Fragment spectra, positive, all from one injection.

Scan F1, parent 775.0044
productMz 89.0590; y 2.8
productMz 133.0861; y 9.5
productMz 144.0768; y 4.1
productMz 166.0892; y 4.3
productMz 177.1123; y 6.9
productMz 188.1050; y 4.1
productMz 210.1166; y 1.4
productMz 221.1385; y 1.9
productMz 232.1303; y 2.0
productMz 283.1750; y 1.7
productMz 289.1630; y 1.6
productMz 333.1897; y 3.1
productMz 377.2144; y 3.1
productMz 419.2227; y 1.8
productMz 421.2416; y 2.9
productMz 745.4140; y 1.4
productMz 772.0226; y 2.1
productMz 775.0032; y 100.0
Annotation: By mass alone: 89.0590 C4H9O2+. Often a marker: 89.0590 (polyethylene glycol unit); isomers are possible. Eluted at 480 s.

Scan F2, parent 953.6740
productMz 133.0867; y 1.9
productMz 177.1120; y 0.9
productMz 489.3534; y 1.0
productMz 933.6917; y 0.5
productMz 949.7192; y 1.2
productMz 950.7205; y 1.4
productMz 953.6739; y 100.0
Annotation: Ion C48H98NaO16+, likely [M+Na]+ of C48H98O16; structure open. This ion alone may not settle the call. (p = 0.89). Eluted at 495 s.
Annotated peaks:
  177.1120 = C8H17O4+
  953.6739 = C48H98NaO16+ precursor

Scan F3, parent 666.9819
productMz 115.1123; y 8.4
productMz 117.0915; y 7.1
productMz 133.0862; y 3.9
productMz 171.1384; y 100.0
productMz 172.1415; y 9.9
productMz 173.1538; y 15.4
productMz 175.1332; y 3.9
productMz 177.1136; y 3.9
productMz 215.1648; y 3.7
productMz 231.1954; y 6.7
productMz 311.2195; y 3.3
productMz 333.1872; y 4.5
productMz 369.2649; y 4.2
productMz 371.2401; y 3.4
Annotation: By mass alone: 117.0915 C6H13O2+, 115.1123 C7H15O+. Eluted at 527 s.

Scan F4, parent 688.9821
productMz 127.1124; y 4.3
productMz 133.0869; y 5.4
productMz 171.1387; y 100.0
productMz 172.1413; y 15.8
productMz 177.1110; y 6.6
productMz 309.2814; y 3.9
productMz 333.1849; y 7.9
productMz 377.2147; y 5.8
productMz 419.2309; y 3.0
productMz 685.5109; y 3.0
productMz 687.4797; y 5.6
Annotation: By mass alone: 171.1387 C10H19O2+. Eluted at 527 s.

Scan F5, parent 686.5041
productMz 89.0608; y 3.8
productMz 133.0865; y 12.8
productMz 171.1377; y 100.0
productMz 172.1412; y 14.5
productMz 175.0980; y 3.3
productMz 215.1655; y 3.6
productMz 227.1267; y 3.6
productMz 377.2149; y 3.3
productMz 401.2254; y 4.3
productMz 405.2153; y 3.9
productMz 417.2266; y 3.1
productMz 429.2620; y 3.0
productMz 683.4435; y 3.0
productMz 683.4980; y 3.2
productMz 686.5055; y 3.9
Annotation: Best ion formula, uncertain: C34H72NO12+. (p = 0.57). Eluted at 527 s.
Annotated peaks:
  171.1377 = C10H19O2+
  686.5055 = C34H72NO12+ precursor

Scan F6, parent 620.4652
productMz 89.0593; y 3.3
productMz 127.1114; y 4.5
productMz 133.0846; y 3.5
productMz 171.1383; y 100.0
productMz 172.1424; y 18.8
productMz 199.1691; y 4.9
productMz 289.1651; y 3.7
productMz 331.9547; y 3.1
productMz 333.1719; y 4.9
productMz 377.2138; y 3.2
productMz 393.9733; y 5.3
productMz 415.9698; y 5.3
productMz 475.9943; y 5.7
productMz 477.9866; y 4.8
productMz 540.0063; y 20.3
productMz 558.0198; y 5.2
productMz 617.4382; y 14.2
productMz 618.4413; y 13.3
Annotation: Best ion formula, uncertain: C33H67NO7P+. (p = 0.53). Eluted at 532 s.
Annotated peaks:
  127.1114 = C8H15O+
  171.1383 = C10H19O2+
  199.1691 = C12H23O2+

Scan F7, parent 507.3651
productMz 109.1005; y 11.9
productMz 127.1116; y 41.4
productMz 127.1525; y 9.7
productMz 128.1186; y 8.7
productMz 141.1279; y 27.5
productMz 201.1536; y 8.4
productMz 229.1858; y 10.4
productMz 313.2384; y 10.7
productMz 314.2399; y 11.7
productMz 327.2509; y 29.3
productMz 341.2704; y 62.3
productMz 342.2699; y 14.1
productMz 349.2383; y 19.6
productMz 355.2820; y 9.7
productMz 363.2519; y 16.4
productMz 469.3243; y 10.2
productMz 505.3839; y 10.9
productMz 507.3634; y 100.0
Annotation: Best ion formula, uncertain: C28H52NaO6+. Eluted at 537 s.
Annotated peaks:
  109.1005 = C8H13+
  127.1116 = C8H15O+
  141.1279 = C9H17O+
  313.2384 = C18H33O4+
  327.2509 = C17H36NaO4+
  341.2704 = C20H37O4+
  355.2820 = C19H40NaO4+
  363.2519 = C20H36NaO4+
  507.3634 = C28H52NaO6+ precursor

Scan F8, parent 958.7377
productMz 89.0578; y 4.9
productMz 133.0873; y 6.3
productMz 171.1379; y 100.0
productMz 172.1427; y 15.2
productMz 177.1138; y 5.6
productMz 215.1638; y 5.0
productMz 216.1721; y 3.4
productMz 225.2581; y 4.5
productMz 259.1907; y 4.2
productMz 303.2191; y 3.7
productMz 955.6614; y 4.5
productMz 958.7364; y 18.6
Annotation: Best ion formula, uncertain: C50H102NO15+. What was isolated is the M+2 isotope of that ion. (p = 0.50). Eluted at 543 s.

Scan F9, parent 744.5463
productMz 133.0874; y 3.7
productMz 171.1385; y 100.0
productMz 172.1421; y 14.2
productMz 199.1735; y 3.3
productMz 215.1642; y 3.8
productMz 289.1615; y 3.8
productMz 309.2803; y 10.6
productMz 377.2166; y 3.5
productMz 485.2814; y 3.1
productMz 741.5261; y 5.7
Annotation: [M+NH4]+ of C37H74O13; a weak lead is CCCCCCCOCCOCCOCCOCCOCCOCCOCCOCCOCCOCCOCCOC(=O)CCCCCCC or something close to it. Likely class: Fatty Acyls. (p = 0.52). Eluted at 551 s.
Annotated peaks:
  171.1385 = C10H19O2+
  309.2803 = C20H37O2+
Structure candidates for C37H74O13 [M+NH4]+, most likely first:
  0.28 CCCCCCCOCCOCCOCCOCCOCCOCCOCCOCCOCCOCCOCCOC(=O)CCCCCCC
  0.08 CCCCCCCOCCOCCOCCOCCOCCOCCOCCOCCOCCOCCOCCOC(=O)C(CC)CCCC
  0.64 none of these

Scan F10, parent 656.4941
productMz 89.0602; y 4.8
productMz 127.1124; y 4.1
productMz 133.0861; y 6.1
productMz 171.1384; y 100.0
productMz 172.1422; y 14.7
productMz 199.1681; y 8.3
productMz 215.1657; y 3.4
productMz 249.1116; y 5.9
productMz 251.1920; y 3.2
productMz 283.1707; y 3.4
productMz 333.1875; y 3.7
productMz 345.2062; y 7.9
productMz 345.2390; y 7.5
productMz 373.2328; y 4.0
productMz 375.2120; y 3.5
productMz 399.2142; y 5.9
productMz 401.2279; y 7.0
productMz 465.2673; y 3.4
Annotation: [M+NH4]+ of C33H66O11; a weak lead is CCCCCCCOCCOCCOCCOCCOCCOCCOCCOCCOCCOC(=O)CCCCCCC or something close to it. Likely class: Fatty Acyls. (p = 0.52). Eluted at 557 s.
Annotated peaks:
  89.0602 = C4H9O2+
  127.1124 = C8H15O+
  171.1384 = C10H19O2+
  199.1681 = C12H23O2+
  249.1116 = C14H17O4+
  345.2062 = C21H29O4+
Structure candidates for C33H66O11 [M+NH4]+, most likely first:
  0.38 CCCCCCCOCCOCCOCCOCCOCCOCCOCCOCCOCCOC(=O)CCCCCCC
  0.31 CCCCCCCOCCOCCOCCOCCOCCOCCOCCOCCOCCOC(=O)C(CC)CCCC
  0.31 none of these

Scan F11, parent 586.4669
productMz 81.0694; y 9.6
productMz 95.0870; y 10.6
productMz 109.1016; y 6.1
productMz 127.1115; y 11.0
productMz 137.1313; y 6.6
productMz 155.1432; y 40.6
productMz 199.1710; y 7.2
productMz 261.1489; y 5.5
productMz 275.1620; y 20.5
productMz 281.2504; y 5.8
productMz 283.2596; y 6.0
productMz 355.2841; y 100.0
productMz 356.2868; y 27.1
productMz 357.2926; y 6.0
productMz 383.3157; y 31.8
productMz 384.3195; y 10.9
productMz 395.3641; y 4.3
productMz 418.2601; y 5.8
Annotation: Best ion formula, uncertain: C33H64NO7+. A better scan would help confirm this. (p = 0.78). Eluted at 569 s.
Annotated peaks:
  81.0694 = C6H9+
  109.1016 = C8H13+
  127.1115 = C8H15O+
  155.1432 = C10H19O+
  261.1489 = C16H21O3+
  355.2841 = C21H39O4+
  383.3157 = C23H43O4+

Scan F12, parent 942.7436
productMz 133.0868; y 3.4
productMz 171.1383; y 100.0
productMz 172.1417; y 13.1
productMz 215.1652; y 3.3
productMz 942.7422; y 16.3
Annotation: Best ion formula, uncertain: C50H104NO14+. (p = 0.68). Eluted at 571 s.
Annotated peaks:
  171.1383 = C10H19O2+
  942.7422 = C50H104NO14+ precursor

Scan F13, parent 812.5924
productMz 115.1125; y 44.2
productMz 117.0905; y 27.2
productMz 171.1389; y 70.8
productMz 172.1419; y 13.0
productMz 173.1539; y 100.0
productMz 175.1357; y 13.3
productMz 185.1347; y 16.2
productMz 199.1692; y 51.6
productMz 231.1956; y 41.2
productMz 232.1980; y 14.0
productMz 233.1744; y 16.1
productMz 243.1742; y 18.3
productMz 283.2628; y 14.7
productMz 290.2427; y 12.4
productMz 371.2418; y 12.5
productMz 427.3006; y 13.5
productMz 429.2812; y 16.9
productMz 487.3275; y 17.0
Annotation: By mass alone: 171.1389 C10H19O2+, 115.1125 C7H15O+. Eluted at 576 s.

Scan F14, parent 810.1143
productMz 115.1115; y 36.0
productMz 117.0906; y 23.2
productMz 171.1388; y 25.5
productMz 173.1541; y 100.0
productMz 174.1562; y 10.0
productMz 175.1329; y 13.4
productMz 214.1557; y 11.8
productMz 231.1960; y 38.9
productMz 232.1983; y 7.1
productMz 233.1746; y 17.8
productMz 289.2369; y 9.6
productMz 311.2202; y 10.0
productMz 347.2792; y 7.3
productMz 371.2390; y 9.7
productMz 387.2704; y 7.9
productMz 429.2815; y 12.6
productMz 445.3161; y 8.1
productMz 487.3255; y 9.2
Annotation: By mass alone: 173.1541 C10H21O2+, 171.1388 C10H19O2+. Eluted at 579 s.

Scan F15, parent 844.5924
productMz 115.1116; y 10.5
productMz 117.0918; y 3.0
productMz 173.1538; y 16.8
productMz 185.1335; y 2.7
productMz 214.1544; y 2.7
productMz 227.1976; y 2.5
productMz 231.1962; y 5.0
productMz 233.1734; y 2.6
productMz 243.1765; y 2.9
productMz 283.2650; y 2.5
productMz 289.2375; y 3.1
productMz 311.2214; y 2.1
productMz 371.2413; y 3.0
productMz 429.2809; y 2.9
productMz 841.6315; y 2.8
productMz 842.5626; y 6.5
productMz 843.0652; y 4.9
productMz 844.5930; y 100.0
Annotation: By mass alone: 117.0918 C6H13O2+. Eluted at 593 s.

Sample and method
Source: Homo sapiens
Instrument: maXis
Sample: treatment: immunosuppressant therapy after organ transplant; side: Left; extract: methanol 100%; method: reverse phase C18, ESI positive, maXis Impact HD; time: lab visit; material: face skin swab; clinical group: transplant recipients, chronic illness
Title: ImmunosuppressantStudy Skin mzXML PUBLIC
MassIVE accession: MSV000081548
